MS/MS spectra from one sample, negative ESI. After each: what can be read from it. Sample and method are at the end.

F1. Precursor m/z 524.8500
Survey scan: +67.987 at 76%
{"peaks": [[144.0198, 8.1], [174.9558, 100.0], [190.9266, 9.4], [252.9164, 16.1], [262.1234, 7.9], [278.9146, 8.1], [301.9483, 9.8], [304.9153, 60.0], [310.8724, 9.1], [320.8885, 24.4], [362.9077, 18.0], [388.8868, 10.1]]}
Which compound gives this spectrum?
Reads as inorganic or metal-containing ion. It comes off at 22.9 min. Energy setting: 25.

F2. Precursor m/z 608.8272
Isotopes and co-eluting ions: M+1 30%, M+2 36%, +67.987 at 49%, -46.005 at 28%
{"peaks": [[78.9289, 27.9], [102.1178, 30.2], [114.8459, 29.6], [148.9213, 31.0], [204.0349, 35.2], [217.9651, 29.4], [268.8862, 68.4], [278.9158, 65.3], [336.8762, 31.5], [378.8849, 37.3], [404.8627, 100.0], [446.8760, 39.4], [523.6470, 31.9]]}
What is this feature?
Reads as inorganic or metal-containing ion. It comes off at 23.0 min. Energy setting: 25.

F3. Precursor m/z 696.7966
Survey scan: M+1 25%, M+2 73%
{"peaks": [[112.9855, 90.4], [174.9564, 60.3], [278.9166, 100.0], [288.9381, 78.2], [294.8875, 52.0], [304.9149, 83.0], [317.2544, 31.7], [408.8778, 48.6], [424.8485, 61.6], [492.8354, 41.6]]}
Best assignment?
Reads as inorganic or metal-containing ion. It comes off at 23.0 min. Energy setting: 25.

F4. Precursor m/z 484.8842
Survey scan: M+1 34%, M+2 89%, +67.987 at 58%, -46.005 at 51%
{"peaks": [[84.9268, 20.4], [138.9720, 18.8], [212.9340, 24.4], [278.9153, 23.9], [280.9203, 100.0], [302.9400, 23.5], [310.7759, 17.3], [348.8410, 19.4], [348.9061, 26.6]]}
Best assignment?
Reads as inorganic or metal-containing ion. It comes off at 23.1 min. Energy setting: 25.

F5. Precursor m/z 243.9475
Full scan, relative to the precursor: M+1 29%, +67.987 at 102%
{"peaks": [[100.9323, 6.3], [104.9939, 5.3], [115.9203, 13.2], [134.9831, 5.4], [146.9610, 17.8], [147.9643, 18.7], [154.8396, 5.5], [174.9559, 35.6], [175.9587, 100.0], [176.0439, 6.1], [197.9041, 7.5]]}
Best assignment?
Reads as inorganic or metal-containing ion. It comes off at 23.2 min. Energy setting: 25.

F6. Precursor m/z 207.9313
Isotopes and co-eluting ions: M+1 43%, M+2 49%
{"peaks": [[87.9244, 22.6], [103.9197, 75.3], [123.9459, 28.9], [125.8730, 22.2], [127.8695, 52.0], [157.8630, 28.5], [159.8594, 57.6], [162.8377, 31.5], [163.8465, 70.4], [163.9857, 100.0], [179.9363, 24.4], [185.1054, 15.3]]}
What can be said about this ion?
Reads as inorganic or metal-containing ion. It comes off at 23.0 min. Energy setting: 25.

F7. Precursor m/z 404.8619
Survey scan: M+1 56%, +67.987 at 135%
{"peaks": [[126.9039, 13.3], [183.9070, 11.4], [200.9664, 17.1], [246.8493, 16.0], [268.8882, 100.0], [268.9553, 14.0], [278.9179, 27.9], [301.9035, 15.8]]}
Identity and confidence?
Reads as inorganic or metal-containing ion. It comes off at 22.8 min. Energy setting: 25.

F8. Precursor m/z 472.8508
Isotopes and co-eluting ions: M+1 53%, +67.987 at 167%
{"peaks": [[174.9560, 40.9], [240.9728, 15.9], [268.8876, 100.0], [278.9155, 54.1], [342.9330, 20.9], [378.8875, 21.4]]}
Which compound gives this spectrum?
Reads as inorganic or metal-containing ion. It comes off at 23.2 min. Energy setting: 25.

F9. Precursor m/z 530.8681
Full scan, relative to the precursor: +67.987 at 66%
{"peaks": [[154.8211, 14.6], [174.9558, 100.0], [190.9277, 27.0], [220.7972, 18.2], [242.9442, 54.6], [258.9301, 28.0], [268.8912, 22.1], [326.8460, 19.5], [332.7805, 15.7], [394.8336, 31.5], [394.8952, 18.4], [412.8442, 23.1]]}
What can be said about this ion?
Reads as inorganic or metal-containing ion. It comes off at 23.1 min. Energy setting: 25.

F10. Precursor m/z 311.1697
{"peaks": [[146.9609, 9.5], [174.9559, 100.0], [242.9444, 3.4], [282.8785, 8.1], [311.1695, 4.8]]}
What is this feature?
Tentative composition C17H27O3S-. The call may need more than this one scan. Much of the strong signal is not assigned to this ion. The spectrum may be mixed. It comes off at 23.1 min. Energy setting: 25.

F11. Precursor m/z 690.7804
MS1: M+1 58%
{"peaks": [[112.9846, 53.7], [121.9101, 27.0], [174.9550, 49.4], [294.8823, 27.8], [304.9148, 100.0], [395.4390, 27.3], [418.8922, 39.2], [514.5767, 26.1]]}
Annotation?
Reads as inorganic or metal-containing ion. It comes off at 23.2 min. Energy setting: 25.

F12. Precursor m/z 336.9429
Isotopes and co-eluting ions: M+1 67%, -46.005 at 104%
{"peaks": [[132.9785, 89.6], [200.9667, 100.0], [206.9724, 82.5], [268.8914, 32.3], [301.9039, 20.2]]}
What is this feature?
Reads as inorganic or metal-containing ion. It comes off at 23.3 min. Energy setting: 25.

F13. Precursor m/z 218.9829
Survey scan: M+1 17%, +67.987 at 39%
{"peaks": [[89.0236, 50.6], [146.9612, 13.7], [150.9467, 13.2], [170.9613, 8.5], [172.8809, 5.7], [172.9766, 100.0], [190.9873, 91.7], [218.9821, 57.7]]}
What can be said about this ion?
Reads as inorganic or metal-containing ion. It comes off at 22.9 min. Energy setting: 25.

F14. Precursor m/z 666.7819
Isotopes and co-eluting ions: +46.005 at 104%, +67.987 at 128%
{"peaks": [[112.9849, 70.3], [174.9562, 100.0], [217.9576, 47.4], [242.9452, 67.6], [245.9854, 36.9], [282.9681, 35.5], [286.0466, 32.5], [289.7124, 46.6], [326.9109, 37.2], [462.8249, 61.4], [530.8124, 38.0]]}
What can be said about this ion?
Reads as inorganic or metal-containing ion. It comes off at 22.8 min. Energy setting: 25.

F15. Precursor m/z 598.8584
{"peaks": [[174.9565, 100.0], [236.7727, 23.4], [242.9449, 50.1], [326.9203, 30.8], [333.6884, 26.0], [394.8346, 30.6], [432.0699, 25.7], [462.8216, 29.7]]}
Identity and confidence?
Reads as inorganic or metal-containing ion. It comes off at 22.9 min. Energy setting: 25.

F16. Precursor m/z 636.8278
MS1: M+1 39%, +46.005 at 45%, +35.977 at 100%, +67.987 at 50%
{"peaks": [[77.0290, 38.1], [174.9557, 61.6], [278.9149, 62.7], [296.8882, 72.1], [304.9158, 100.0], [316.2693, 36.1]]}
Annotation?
Reads as inorganic or metal-containing ion. It comes off at 23.2 min. Energy setting: 25.

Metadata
Sample origin: Homo sapiens
Acquired on: ABI Sciex 6600 TripleTOF
Run details: strain: PLC/PRF/5 (PLC) hepatocellular carcinoma cell line; genotype: circLARP2 knockout; material: Cultured cells; chromatography: HILIC; ACQUITY UPLC BEH Amide (100 x 2.1mm,1.7um)
Project: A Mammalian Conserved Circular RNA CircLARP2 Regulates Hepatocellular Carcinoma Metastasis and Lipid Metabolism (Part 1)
